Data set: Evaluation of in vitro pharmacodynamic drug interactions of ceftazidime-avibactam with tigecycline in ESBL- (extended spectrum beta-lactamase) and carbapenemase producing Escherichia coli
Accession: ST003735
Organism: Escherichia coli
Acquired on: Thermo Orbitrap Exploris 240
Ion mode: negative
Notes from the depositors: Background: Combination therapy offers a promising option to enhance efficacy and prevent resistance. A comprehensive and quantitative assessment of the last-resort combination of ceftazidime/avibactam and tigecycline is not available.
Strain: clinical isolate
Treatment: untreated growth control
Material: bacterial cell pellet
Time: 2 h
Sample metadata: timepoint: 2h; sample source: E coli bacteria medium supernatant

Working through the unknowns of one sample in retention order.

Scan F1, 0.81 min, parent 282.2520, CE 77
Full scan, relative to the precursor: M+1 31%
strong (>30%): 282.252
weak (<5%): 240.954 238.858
Ion formula C18H33O2-; adduct and structure open. What was isolated is the M+1 isotope of that ion.

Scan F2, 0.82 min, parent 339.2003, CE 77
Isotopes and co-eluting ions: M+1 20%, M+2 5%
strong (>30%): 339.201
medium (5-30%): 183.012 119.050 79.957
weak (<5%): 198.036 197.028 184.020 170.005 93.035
Probably not a sample metabolite as such: calcium adduct ion, CaC13H35N2O3S-.

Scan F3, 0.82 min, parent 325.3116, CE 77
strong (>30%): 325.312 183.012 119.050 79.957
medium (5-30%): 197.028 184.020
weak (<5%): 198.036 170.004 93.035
Ion formula probably C21H41O2-. The spectrum may be mixed.

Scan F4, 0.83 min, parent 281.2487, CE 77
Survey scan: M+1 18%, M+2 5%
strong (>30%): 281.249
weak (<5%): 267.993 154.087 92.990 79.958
Ion formula C18H33O2-; adduct and structure open. May be an in-source fragment.

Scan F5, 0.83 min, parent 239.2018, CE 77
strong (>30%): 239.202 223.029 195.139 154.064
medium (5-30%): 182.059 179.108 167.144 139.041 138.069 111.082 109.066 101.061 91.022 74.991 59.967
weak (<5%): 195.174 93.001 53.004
Ion formula C15H27O2-; adduct and structure open. The spectrum may be mixed.

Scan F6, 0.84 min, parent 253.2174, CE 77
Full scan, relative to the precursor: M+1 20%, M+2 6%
strong (>30%): 253.217 [C16H29O2- precursor]
medium (5-30%): 209.155 [C13H21O2-]
weak (<5%): 209.191 [C14H25O-]
Likely formula C16H30O2 ([M-H]-, ion C16H29O2-). This scan alone may not settle the call.

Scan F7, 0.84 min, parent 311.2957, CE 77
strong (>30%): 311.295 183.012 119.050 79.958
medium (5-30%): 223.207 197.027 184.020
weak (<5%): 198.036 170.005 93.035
Likely formula C20H40O2 ([M-H]-, ion C20H39O2-). The spectrum may be mixed.

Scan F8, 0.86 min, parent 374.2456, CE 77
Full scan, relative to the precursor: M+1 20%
strong (>30%): 374.246 [C21H32N3O3- precursor]
weak (<5%): 358.215 [C20H28N3O3-] 316.166 [C17H22N3O3-] 290.188 [C16H24N3O2-] 289.180 [C16H23N3O2-•] 232.109 [C12H14N3O2-] 64.019 [C4H2N-]
[M-H]- of C21H33N3O3; best candidate, uncertain: CC(C)(C)C(=O)Nc1cc(NC(=O)C(C)(C)C)cc(NC(=O)C(C)(C)C)c1. Likely class: Benzene and substituted derivatives.
Ranked candidates for C21H33N3O3 [M-H]-: CC(C)(C)C(=O)Nc1cc(NC(=O)C(C)(C)C)cc(NC(=O)C(C)(C)C)c1: 0.64 | CC(C)(C)C(=O)Nc1ccc(NC(=O)C(C)(C)C)c(NC(=O)C(C)(C)C)c1: 0.03 | something else: 0.33

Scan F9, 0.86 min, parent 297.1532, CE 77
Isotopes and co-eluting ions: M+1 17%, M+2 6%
strong (>30%): 297.153 [C16H25O3S- precursor]
medium (5-30%): 183.012 [C8H7O3S-] 119.050 [C8H7O-] 79.958
weak (<5%): 279.234 198.037 197.154 197.027 [C9H9O3S-] 184.020 [C8H8O3S-•] 183.033 170.005 146.968 140.084 104.037 101.061 93.035 [C6H5O-] 91.055 59.014 [C2H3O2-]
Tentatively 4-decan-3-ylbenzenesulfonic acid, CCCCCCCC(CC)c1ccc(S(=O)(=O)O)cc1 or a related isomer (C16H26O3S, [M-H]-). Likely class: Benzene and substituted derivatives.
Ranked candidates for C16H26O3S [M-H]-: 4-decan-3-ylbenzenesulfonic acid, CCCCCCCC(CC)c1ccc(S(=O)(=O)O)cc1: 0.26 | 4-decan-5-ylbenzenesulfonic acid, CCCCCC(CCCC)c1ccc(S(=O)(=O)O)cc1: 0.13 | C10-LAS, CCCCCCC(CCC)c1ccc(S(=O)(=O)O)cc1: 0.10 | 4-decan-2-ylbenzenesulfonic acid, CCCCCCCCC(C)c1ccc(S(=O)(=O)O)cc1: 0.09 | something else: 0.42

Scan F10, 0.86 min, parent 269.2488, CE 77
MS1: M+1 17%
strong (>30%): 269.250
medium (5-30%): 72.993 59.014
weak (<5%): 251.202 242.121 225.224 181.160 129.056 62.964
Ion formula C17H33O2-; adduct and structure open. May be an in-source fragment.

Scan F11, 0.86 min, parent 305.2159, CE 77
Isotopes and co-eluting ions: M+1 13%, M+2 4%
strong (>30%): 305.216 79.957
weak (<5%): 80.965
[M-H]- of C16H34O3S; probably 1-Hexadecanesulfonic acid, CCCCCCCCCCCCCCCCS(=O)(=O)O or a near isomer. Likely class: Organic sulfonic acids and derivatives.
Ranked candidates for C16H34O3S [M-H]-: 1-Hexadecanesulfonic acid, CCCCCCCCCCCCCCCCS(=O)(=O)O: 0.80 | something else: 0.20

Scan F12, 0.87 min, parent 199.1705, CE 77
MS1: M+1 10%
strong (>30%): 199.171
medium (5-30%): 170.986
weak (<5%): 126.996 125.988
Ion formula C12H23O2-; adduct and structure open.

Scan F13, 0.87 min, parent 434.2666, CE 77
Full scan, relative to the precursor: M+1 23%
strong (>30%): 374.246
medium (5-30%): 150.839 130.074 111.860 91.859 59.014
Ion formula probably C23H36N3O5-.

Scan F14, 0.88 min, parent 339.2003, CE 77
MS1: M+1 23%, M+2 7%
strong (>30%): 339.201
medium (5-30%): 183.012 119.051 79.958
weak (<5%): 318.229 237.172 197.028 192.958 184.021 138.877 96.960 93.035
Probably not a sample metabolite as such: calcium adduct ion, CaC13H35N2O3S-.

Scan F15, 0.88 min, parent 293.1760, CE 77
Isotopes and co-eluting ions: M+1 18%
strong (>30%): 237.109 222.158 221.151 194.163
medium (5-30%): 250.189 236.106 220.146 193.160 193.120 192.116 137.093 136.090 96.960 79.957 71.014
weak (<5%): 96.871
Ion formula probably C17H25O4-. Some main peaks are unassigned, so the spectrum may be mixed.

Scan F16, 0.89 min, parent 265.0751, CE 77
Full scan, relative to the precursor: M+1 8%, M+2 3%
strong (>30%): 96.960 [HO4S-] 59.014 [C2H3O2-]
medium (5-30%): 85.030 [C4H5O2-] 79.958
weak (<5%): 100.109 98.908 72.057
Ion formula probably C10H17O6S-. This scan alone may not settle the call.

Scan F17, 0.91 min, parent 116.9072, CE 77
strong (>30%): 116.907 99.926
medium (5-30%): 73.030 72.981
Ion formula probably CCl3-.

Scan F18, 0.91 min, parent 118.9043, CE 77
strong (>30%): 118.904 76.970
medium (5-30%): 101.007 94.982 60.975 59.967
Likely inorganic or metal-containing ion.

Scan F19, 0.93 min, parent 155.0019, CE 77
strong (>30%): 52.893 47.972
Ion formula probably C3H7O5S-. This scan alone may not settle the call.

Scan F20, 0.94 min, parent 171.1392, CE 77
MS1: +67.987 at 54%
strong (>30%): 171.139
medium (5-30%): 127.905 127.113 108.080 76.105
Likely formula C10H20O2 ([M-H]-, ion C10H19O2-).

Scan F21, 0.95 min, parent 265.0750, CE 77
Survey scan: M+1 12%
strong (>30%): 96.961 [HO4S-] 59.014 [C2H3O2-]
medium (5-30%): 254.302 179.801 79.957 75.026 51.944
Ion formula probably C10H17O6S-.

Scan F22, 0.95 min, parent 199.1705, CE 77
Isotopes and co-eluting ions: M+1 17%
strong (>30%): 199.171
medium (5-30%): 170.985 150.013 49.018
Ion formula C12H23O2-; adduct and structure open.

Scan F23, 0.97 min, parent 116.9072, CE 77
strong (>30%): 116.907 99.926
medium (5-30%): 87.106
Ion formula CCl3-; adduct and structure open. This scan alone may not settle the call.

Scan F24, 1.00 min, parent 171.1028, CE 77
strong (>30%): 171.103 [C9H15O3- precursor] 59.014 [C2H3O2-]
medium (5-30%): 130.055
Likely formula C9H16O3 ([M-H]-, ion C9H15O3-). This scan alone may not settle the call. The spectrum may be mixed.
Ranked candidates for C9H16O3 [M-H]-: 3-acetyl-4,4-dimethylpentanoic acid, CC(=O)C(CC(=O)O)C(C)(C)C: 0.06 | 7-methyl-4-oxo-octanoic acid, CC(C)CCC(=O)CCC(=O)O: 0.05 | something else: 0.89

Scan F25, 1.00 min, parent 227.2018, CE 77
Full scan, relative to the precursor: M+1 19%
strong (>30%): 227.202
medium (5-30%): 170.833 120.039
Ion formula C14H27O2-; adduct and structure open. This scan alone may not settle the call.
